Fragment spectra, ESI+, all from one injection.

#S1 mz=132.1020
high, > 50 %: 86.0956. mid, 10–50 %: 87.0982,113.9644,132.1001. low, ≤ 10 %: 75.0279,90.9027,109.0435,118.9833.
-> [M+H]+ of C6H13NO2; a weak lead is Leucine, CC(C)CC(N)C(=O)O or something close to it. Class: Carboxylic acids and derivatives. This scan alone may not settle the call. Estimated probability 0.56. Observed at 2.6 min.
Assigned peaks: 86.0956 C5H12N+ loss of CH2O2
Possible structures for C6H13NO2 [M+H]+ (probability): Leucine, CC(C)CC(N)C(=O)O: 0.56 | Isoleucine, CCC(C)C(N)C(=O)O: 0.06 | something else: 0.38

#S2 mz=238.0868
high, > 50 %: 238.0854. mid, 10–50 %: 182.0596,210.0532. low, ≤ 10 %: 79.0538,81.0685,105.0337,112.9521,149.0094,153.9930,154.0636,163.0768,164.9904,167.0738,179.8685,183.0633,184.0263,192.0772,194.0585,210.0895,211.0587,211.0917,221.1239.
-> Best ion formula, uncertain: C15H12NO2+. The call may need more than this one scan. Observed at 2.6 min.

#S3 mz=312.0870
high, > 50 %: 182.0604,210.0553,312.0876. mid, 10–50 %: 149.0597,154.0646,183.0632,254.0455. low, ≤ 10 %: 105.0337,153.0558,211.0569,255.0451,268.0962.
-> Best ion formula, uncertain: C17H14NO5+. This scan alone may not settle the call. Estimated probability 0.78. Observed at 2.6 min.
Assigned peaks: 312.0876 C17H14NO5+ precursor | 268.0962 C16H14NO3+ loss of CO2 | 254.0455 C14H8NO4+ loss of C3H6O | 210.0553 C13H8NO2+ | 182.0604 C12H8NO+ | 154.0646 C11H8N+ | 153.0558 C8H9O3+ | 149.0597 C9H9O2+ | 105.0337 C7H5O+

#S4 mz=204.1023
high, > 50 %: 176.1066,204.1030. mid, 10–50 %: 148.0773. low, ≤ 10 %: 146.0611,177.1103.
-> Likely formula C12H13NO2 ([M+H]+, ion C12H14NO2+). This scan alone may not settle the call. Estimated probability 0.75. Observed at 2.6 min.
Assigned peaks: 204.1030 C12H14NO2+ precursor | 176.1066 C11H14NO+ loss of CO | 146.0611 C9H8NO+ loss of C3H6O

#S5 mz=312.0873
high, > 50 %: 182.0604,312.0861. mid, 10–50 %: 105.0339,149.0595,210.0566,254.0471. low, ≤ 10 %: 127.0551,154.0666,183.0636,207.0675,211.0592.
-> Best ion formula, uncertain: C17H14NO5+. This scan alone may not settle the call. Estimated probability 0.78. Observed at 2.6 min.
Assigned peaks: 312.0861 C17H14NO5+ precursor | 254.0471 C14H8NO4+ loss of C3H6O | 210.0566 C13H8NO2+ | 182.0604 C12H8NO+ | 154.0666 C11H8N+ | 149.0595 C9H9O2+ | 127.0551 C10H7+ | 105.0339 C7H5O+

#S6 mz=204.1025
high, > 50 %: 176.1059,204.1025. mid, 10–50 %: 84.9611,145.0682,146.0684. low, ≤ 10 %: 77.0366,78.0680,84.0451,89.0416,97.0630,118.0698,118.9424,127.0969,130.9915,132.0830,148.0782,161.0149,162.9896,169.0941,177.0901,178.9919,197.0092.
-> Best ion formula, uncertain: C12H14NO2+. Observed at 2.6 min.

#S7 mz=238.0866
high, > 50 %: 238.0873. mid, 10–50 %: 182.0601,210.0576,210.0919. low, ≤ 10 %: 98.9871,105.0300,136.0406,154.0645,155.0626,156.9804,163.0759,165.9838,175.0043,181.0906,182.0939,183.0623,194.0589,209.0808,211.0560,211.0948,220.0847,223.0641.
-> Best ion formula, uncertain: C15H12NO2+. May be an in-source fragment. Estimated probability 0.89. Observed at 2.6 min.
Assigned peaks: 238.0873 C15H12NO2+ precursor | 223.0641 C14H9NO2+• | 210.0919 C14H12NO+ loss of CO | 194.0589 C13H8NO+ loss of C2H4O | 182.0601 C12H8NO+ loss of C3H4O | 154.0645 C11H8N+ loss of C4H4O2 | 136.0406 C7H6NO2+

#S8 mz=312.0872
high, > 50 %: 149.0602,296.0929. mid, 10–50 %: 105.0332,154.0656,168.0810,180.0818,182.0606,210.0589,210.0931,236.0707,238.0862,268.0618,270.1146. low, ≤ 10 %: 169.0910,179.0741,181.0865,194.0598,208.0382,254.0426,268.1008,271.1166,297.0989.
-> Best ion formula, uncertain: C17H14NO5+. Estimated probability 0.80. Observed at 2.6 min.
Assigned peaks: 268.0618 C15H10NO4+ loss of C2H4O | 238.0862 C15H12NO2+ loss of C2H2O3 | 236.0707 C15H10NO2+ loss of C2H4O3 | 210.0931 C14H12NO+ | 194.0598 C13H8NO+ | 182.0606 C12H8NO+ | 180.0818 C13H10N+ | 168.0810 C12H10N+ | 154.0656 C11H8N+ | 149.0602 C9H9O2+ | 105.0332 C7H5O+

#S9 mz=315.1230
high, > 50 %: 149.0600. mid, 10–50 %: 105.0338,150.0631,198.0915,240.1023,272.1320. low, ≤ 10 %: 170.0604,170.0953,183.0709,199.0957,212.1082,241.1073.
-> [M+H]+ of C18H18O5, probably Diethylene glycol dibenzoate, O=C(OCCOCCOC(=O)c1ccccc1)c1ccccc1. Estimated probability 0.80. Observed at 2.7 min.
Assigned peaks: 149.0600 C9H9O2+ (piece *CCOC(=O)c1ccccc1) | 105.0338 C7H5O+ benzoyl
Possible structures for C18H18O5 [M+H]+ (probability): Diethylene glycol dibenzoate, O=C(OCCOCCOC(=O)c1ccccc1)c1ccccc1: 0.80 | something else: 0.20

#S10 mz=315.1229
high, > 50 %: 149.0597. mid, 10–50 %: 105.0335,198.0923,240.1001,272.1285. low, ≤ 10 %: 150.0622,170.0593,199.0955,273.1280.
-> Tentatively Diethylene glycol dibenzoate, O=C(OCCOCCOC(=O)c1ccccc1)c1ccccc1 (C18H18O5, [M+H]+). Class: Benzene and substituted derivatives. Estimated probability 0.63. Observed at 2.7 min.
Assigned peaks: 240.1001 C12H16O5+• | 149.0597 C9H9O2+ | 105.0335 C7H5O+
Possible structures for C18H18O5 [M+H]+ (probability): Diethylene glycol dibenzoate, O=C(OCCOCCOC(=O)c1ccccc1)c1ccccc1: 0.63 | something else: 0.37

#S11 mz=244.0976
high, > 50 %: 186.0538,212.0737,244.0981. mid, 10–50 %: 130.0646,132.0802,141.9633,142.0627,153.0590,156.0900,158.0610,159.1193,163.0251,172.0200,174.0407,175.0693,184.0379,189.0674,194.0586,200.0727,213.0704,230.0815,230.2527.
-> Best ion formula, uncertain: C14H14NO3+. Observed at 2.8 min.

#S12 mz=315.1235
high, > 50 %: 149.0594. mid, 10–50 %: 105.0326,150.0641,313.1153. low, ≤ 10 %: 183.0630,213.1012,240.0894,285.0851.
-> [M+H]+ of C18H18O5, probably Diethylene glycol dibenzoate, O=C(OCCOCCOC(=O)c1ccccc1)c1ccccc1. This scan alone may not settle the call. Estimated probability 0.72. Observed at 2.8 min.
Assigned peaks: 149.0594 C9H9O2+ (piece *CCOC(=O)c1ccccc1) | 105.0326 C7H5O+ benzoyl
Possible structures for C18H18O5 [M+H]+ (probability): Diethylene glycol dibenzoate, O=C(OCCOCCOC(=O)c1ccccc1)c1ccccc1: 0.72 | something else: 0.28

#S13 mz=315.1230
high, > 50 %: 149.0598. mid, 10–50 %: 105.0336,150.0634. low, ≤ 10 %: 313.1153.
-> [M+H]+ of C18H18O5, probably Diethylene glycol dibenzoate, O=C(OCCOCCOC(=O)c1ccccc1)c1ccccc1. This scan alone may not settle the call. Estimated probability 0.73. Observed at 2.8 min.
Assigned peaks: 149.0598 C9H9O2+ (piece *CCOC(=O)c1ccccc1) | 105.0336 C7H5O+ benzoyl
Possible structures for C18H18O5 [M+H]+ (probability): Diethylene glycol dibenzoate, O=C(OCCOCCOC(=O)c1ccccc1)c1ccccc1: 0.73 | something else: 0.27

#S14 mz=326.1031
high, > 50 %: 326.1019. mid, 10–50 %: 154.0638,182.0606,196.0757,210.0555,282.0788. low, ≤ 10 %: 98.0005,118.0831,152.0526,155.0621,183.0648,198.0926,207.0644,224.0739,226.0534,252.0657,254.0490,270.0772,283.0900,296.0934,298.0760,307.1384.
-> Likely formula C18H15NO5 ([M+H]+, ion C18H16NO5+). Estimated probability 0.74. Observed at 2.8 min.
Assigned peaks: 326.1019 C18H16NO5+ precursor | 296.0934 C17H14NO4+ loss of CH2O | 270.0772 C15H12NO4+ loss of C3H4O | 252.0657 C15H10NO3+ loss of C3H6O2 | 210.0555 C13H8NO2+ | 207.0644 C11H11O4+ | 198.0926 C13H12NO+ | 196.0757 C13H10NO+ | 182.0606 C12H8NO+ | 154.0638 C8H10O3+•
Possible structures for C18H15NO5 [M+H]+ (probability): ethyl 4-[2-(furan-2-yl)indolizin-3-yl]-2,4-dioxobutanoate, CCOC(=O)C(=O)CC(=O)c1c(-c2ccco2)cc2ccccn12: 0.38 | 1,5-diacetyl-3-[furan-3-yl(methoxy)methylidene]indol-2-one, COC(=C1C(=O)N(C(C)=O)c2ccc(C(C)=O)cc21)c1ccoc1: 0.07 | something else: 0.55

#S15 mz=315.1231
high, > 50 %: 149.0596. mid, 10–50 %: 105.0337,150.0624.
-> Likely formula C18H18O5 ([M+H]+, ion C18H19O5+). This scan alone may not settle the call. Estimated probability 0.76. Observed at 2.8 min.
Assigned peaks: 149.0596 C9H9O2+ | 105.0337 C7H5O+
Possible structures for C18H18O5 [M+H]+ (probability): Diethylene glycol dibenzoate, O=C(OCCOCCOC(=O)c1ccccc1)c1ccccc1: 0.40 | something else: 0.60

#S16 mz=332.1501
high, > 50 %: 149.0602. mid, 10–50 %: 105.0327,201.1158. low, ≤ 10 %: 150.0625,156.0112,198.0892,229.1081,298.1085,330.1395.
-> [M+NH4]+ of C18H18O5, probably Diethylene glycol dibenzoate, O=C(OCCOCCOC(=O)c1ccccc1)c1ccccc1. Estimated probability 0.83. Observed at 2.8 min.
Assigned peaks: 298.1085 C17H16NO4+ loss of CH6O | 229.1081 C11H17O5+ | 201.1158 C13H15NO+• | 149.0602 C9H9O2+ (piece *CCOC(=O)c1ccccc1) | 105.0327 C7H5O+ benzoyl
Possible structures for C18H18O5 [M+NH4]+ (probability): Diethylene glycol dibenzoate, O=C(OCCOCCOC(=O)c1ccccc1)c1ccccc1: 0.83 | 1-(1-benzoyloxyethoxy)ethyl benzoate, CC(OC(=O)c1ccccc1)OC(C)OC(=O)c1ccccc1: 0.03 | something else: 0.14

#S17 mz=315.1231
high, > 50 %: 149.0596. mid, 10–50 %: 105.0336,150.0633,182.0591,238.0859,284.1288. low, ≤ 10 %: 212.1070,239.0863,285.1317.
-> [M+H]+ of C18H18O5, probably Diethylene glycol dibenzoate, O=C(OCCOCCOC(=O)c1ccccc1)c1ccccc1. Estimated probability 0.80. Observed at 2.9 min.
Assigned peaks: 149.0596 C9H9O2+ (piece *CCOC(=O)c1ccccc1) | 105.0336 C7H5O+ benzoyl
Possible structures for C18H18O5 [M+H]+ (probability): Diethylene glycol dibenzoate, O=C(OCCOCCOC(=O)c1ccccc1)c1ccccc1: 0.80 | something else: 0.20

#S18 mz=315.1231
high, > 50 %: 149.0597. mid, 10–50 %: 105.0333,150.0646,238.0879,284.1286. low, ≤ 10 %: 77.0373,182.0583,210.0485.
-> [M+H]+ of C18H18O5, probably Diethylene glycol dibenzoate, O=C(OCCOCCOC(=O)c1ccccc1)c1ccccc1. This scan alone may not settle the call. Estimated probability 0.74. Observed at 2.9 min.
Assigned peaks: 149.0597 C9H9O2+ (piece *CCOC(=O)c1ccccc1) | 105.0333 C7H5O+ benzoyl
Possible structures for C18H18O5 [M+H]+ (probability): Diethylene glycol dibenzoate, O=C(OCCOCCOC(=O)c1ccccc1)c1ccccc1: 0.74 | something else: 0.26

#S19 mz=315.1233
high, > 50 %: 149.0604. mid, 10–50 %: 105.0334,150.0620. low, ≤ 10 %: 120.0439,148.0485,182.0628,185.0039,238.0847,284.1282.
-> [M+H]+ of C18H18O5, probably Diethylene glycol dibenzoate, O=C(OCCOCCOC(=O)c1ccccc1)c1ccccc1. This scan alone may not settle the call. Estimated probability 0.74. Observed at 2.9 min.
Assigned peaks: 149.0604 C9H9O2+ (piece *CCOC(=O)c1ccccc1) | 105.0334 C7H5O+ benzoyl
Possible structures for C18H18O5 [M+H]+ (probability): Diethylene glycol dibenzoate, O=C(OCCOCCOC(=O)c1ccccc1)c1ccccc1: 0.74 | something else: 0.26

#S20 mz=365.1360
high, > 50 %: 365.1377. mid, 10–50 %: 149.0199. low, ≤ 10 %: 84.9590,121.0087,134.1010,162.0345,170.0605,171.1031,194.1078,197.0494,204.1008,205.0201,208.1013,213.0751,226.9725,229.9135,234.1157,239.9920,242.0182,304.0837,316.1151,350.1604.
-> The ion is C20H22NaO5+. Another ion of the same compound would help confirm this. Observed at 2.9 min.

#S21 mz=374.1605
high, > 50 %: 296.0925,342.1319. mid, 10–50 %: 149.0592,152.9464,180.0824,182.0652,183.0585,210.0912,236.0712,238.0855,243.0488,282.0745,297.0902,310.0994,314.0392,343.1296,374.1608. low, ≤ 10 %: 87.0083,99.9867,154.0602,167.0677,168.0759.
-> Likely formula C20H23NO6 ([M+H]+, ion C20H24NO6+). Estimated probability 0.78. Observed at 2.9 min.
Assigned peaks: 374.1608 C20H24NO6+ precursor | 342.1319 C19H20NO5+ loss of CH4O | 296.0925 C17H14NO4+ loss of C3H10O2 | 238.0855 C15H12NO2+ | 210.0912 C14H12NO+ | 182.0652 C5H12NO6+ | 180.0824 C13H10N+ | 149.0592 C9H9O2+ | 87.0083 C3H3O3+

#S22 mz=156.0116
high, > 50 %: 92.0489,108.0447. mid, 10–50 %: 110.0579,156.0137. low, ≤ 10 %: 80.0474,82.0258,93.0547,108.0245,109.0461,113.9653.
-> [M+H-H2O]+ of C6H7NO3S, probably Sulfanilic acid, Nc1ccc(S(=O)(=O)O)cc1. Estimated probability 0.85. Observed at 2.9 min.
Assigned peaks: 113.9653 C3NO2S+ loss of C3H6 | 108.0447 C6H6NO+ loss of OS | 92.0489 C6H6N+ (piece *c1ccc(N)cc1)
Possible structures for C6H7NO3S [M+H-H2O]+ (probability): Sulfanilic acid, Nc1ccc(S(=O)(=O)O)cc1: 0.85 | something else: 0.15

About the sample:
Mass spectrometer: maXis
Run type: pooled QC
Title: CMI - UVA Fecal Metabolomics 10.11.2018
Keywords: CMI, GNPS, Fecal, Metabolomics
MassIVE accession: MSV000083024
